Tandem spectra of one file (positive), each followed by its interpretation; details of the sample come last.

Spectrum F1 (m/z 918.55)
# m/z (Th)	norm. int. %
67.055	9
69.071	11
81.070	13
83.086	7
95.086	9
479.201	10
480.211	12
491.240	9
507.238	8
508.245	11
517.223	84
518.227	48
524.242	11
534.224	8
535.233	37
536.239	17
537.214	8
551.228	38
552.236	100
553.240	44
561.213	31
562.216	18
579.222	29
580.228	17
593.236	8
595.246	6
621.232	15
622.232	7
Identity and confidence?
Fragments with one fitting formula: 95.086 C7H11+, 83.086 C6H11+, 81.070 C6H9+, 67.055 C5H7+. Observed at 651 s.

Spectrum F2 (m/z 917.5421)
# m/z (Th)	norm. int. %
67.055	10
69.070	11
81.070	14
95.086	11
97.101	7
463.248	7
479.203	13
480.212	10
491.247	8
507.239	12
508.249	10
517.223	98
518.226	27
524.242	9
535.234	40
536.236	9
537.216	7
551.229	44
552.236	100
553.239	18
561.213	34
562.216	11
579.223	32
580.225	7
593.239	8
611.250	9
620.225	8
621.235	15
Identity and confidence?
Fragments with one fitting formula: 97.101 C7H13+, 95.086 C7H11+, 81.070 C6H9+, 67.055 C5H7+. Observed at 651 s.

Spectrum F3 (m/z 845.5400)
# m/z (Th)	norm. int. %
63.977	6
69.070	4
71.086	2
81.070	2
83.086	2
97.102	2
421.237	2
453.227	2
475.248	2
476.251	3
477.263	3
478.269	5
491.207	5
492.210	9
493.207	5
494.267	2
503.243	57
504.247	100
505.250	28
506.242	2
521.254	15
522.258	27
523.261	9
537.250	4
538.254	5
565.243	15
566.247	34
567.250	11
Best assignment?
Tentative composition C53H71N4O5+. What was isolated is the M+2 isotope of that ion. Observed at 649 s.

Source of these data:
Sample origin: Euphorbiaceae
Instrument: Q-Exactive Plus
Preparation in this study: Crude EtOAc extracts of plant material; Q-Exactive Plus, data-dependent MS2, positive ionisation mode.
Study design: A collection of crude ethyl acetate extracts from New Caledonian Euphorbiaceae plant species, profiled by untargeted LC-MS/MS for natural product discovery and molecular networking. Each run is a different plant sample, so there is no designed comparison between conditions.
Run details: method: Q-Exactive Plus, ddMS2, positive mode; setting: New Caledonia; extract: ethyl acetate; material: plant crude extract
Study: New Caledonian Euphorbiaceae part1
